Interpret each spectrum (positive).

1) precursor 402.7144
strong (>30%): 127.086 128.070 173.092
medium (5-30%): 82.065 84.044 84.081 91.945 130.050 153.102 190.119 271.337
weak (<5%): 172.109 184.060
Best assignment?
By mass alone: 173.092 C7H13N2O3+, 153.102 C8H13N2O+, 130.050 C5H8NO3+, 128.070 C6H10NO2+, 127.086 C6H11N2O+, 84.081 C5H10N+, 84.044 C4H6NO+, 82.065 C5H8N+. Commonly read as 84.081 (lysine or pipecolate immonium), though other structures fit. No formula scored well. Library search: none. Retention time: 42 s.

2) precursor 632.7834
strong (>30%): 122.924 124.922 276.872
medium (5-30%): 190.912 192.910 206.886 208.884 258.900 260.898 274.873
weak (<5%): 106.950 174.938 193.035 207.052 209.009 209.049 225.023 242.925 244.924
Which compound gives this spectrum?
Reads as inorganic or metal-containing ion. Retention time: 45 s.

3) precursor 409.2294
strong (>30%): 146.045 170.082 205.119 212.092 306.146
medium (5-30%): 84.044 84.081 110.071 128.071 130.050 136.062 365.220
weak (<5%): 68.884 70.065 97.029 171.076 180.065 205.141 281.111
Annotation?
Possibly a dimer of the ion at 205.119. By mass alone: 170.082 C8H12NO3+, 130.050 C5H8NO3+, 128.071 C6H10NO2+, 110.071 C5H8N3+, 84.081 C5H10N+, 84.044 C4H6NO+. Commonly read as 110.071 (histidine immonium), 84.044 (glutamate or glutamine fragment), though other structures fit. No formula scored well. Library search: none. Retention time: 50 s.

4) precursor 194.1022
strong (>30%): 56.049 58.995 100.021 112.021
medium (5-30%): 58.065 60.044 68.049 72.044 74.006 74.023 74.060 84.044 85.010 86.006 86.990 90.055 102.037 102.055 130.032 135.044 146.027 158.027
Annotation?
Ion C7H16NO5+, likely [M+H]+ of C7H15NO5; structure open. Some main peaks are unassigned, so the spectrum may be mixed. Retention time: 51 s.

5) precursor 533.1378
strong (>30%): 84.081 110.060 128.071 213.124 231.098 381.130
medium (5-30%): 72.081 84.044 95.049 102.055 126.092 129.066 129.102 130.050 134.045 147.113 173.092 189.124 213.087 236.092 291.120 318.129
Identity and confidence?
By mass alone: 173.092 C7H13N2O3+, 147.113 C6H15N2O2+, 130.050 C5H8NO3+, 129.102 C6H13N2O+, 129.066 C5H9N2O2+, 128.071 C6H10NO2+, 126.092 C7H12NO+, 110.060 C6H8NO+, 102.055 C4H8NO2+, 95.049 C6H7O+, 84.081 C5H10N+, 84.044 C4H6NO+, 72.081 C4H10N+. Commonly read as 84.081 (lysine or pipecolate immonium), 84.044 (glutamate or glutamine fragment), though other structures fit. Candidate ion formulas, none certain: C19H30KN2O13+ (score 0.18, explains 100%). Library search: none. Retention time: 51 s.

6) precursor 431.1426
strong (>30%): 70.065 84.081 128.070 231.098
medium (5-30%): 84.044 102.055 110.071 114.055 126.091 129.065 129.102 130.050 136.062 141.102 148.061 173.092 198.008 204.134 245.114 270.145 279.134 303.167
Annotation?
By mass alone: 141.102 C7H13N2O+, 136.062 C5H6N5+, 130.050 C5H8NO3+, 129.102 C6H13N2O+, 129.065 C5H9N2O2+, 128.070 C6H10NO2+, 126.091 C7H12NO+, 114.055 C5H8NO2+, 110.071 C5H8N3+, 102.055 C4H8NO2+, 84.081 C5H10N+, 84.044 C4H6NO+, 70.065 C4H8N+. Commonly read as 136.062 (protonated adenine), 110.071 (histidine immonium), 84.081 (lysine or pipecolate immonium), though other structures fit. Candidate ion formulas, none certain: C17H19N8O6+ (score 0.28, explains 97%). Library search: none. Retention time: 66 s.

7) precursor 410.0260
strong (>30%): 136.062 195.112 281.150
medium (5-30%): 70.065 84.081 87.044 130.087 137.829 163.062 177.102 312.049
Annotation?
Ion formula probably C10H14N5O9P2+. Retention time: 67 s.
Fragment ions: 70.065: C4H8N+; 84.081: C5H10N+; 87.044: C4H7O2+; 130.087: C6H12NO2+; 136.062: C5H6N5+; 312.049: C10H11N5O5P+ (loss of H3PO4)
Possible structures (probability): adenosine-5'-phosphate-2',3'-cyclic phosphate, Nc1ncnc2c1ncn2C1OC(COP(=O)(O)O)C2OP(=O)(O)OC21 as [M+H]+, p=0.14; Adenosine 3',5'-diphosphate, Nc1ncnc2c1ncn2C1OC(COP(=O)(O)O)C(OP(=O)(O)O)C1O as [M+H-H2O]+, p=0.04; not listed, p=0.82

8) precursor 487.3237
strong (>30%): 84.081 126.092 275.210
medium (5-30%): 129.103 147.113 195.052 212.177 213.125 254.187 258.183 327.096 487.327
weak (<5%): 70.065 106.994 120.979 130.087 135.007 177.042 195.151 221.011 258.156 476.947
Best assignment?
By mass alone: 147.113 C6H15N2O2+, 84.081 C5H10N+. Commonly read as 84.081 (lysine or pipecolate immonium), though other structures fit. No formula scored well. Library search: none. Retention time: 70 s.

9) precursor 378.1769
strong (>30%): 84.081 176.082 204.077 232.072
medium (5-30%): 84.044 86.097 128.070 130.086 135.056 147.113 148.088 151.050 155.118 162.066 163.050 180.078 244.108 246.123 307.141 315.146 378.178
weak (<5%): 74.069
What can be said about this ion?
Ion formula probably C17H24N5O5+. Likely class: Carboxylic acids and derivatives. Retention time: 88 s.
Fragment ions: 84.044: C4H6NO+; 84.081: C5H10N+; 86.097: C5H12N+; 128.070: C6H10NO2+; 130.086: C6H12NO2+; 135.056: C7H7N2O+; 147.113: C6H15N2O2+; 151.050: C7H7N2O2+; 155.118: C8H15N2O+; 162.066: C8H8N3O+; 163.050: C8H7N2O2+; 176.082: C9H10N3O+; 204.077: C10H10N3O2+; 244.108: C13H14N3O2+; 246.123: C13H16N3O2+; 378.178: precursor
Possible structures for C17H23N5O5 [M+H]+ (probability): NCCCCC(NC(=O)C(N)Cc1c[nH]c2cccc([N+](=O)[O-])c12)C(=O)O (in silico), p=0.13; not listed, p=0.87

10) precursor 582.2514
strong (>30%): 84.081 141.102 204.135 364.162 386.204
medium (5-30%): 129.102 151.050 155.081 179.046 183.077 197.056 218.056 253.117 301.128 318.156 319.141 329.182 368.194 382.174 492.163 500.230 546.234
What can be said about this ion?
By mass alone: 155.081 C7H11N2O2+, 141.102 C7H13N2O+, 129.102 C6H13N2O+, 84.081 C5H10N+. Commonly read as 84.081 (lysine or pipecolate immonium), though other structures fit. No formula scored well. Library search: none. Retention time: 101 s.

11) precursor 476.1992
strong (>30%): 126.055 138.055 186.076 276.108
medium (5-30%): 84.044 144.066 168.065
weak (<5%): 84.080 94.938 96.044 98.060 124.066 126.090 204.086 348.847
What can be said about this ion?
By mass alone: 168.065 C8H10NO3+, 144.066 C6H10NO3+, 138.055 C7H8NO2+, 126.055 C6H8NO2+, 84.044 C4H6NO+. Commonly read as 84.044 (glutamate or glutamine fragment), though other structures fit. No formula scored well. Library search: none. Retention time: 101 s.

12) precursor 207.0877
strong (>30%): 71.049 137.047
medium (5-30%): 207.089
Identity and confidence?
Ion C9H11N4O2+, likely [M+H]+ of C9H10N4O2; structure open. Retention time: 107 s.
Fragment ions: 71.049: C4H7O+; 207.089: precursor
Possible structures for C9H10N4O2 [M+H]+ (probability): 9-(oxolan-2-yl)-1H-purin-6-one, O=c1[nH]cnc2c1ncn2C1CCCO1, p=0.06; 4-(3-amino-2,5-dihydro-1,2,4-triazin-5-yl)benzene-1,3-diol, NC1=NC(c2ccc(O)cc2O)C=NN1, p=0.04; not listed, p=0.90

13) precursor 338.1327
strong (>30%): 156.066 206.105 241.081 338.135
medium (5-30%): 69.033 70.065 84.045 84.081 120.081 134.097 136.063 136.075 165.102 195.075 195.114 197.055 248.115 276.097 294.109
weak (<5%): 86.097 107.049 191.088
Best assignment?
By mass alone: 165.102 C9H13N2O+, 120.081 C8H10N+, 84.081 C5H10N+, 84.045 C4H6NO+, 70.065 C4H8N+, 69.033 C4H5O+. Commonly read as 120.081 (phenylalanine immonium), 84.081 (lysine or pipecolate immonium), 70.065 (proline immonium), though other structures fit. No formula scored well. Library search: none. Retention time: 108 s.

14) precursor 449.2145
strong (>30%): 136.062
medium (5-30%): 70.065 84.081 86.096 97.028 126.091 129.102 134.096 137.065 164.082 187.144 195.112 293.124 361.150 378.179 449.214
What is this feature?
By mass alone: 136.062 C5H6N5+, 134.096 C9H12N+, 129.102 C6H13N2O+, 126.091 C7H12NO+, 97.028 C5H5O2+, 86.096 C5H12N+, 84.081 C5H10N+, 70.065 C4H8N+. Commonly read as 136.062 (protonated adenine), 84.081 (lysine or pipecolate immonium), though other structures fit. Candidate ion formulas, none certain: C20H29N6O6+ (score 0.32, explains 96%). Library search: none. Retention time: 118 s.

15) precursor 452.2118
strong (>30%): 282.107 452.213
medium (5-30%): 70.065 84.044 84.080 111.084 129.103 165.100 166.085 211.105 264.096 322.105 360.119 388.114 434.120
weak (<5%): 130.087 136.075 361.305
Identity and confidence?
Ion formula probably C20H30N5O7+. This ion alone may not settle the call. Retention time: 122 s.

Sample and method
Species: Amycolatopsis japonicum
Instrument: Orbitrap ID-X
Preparation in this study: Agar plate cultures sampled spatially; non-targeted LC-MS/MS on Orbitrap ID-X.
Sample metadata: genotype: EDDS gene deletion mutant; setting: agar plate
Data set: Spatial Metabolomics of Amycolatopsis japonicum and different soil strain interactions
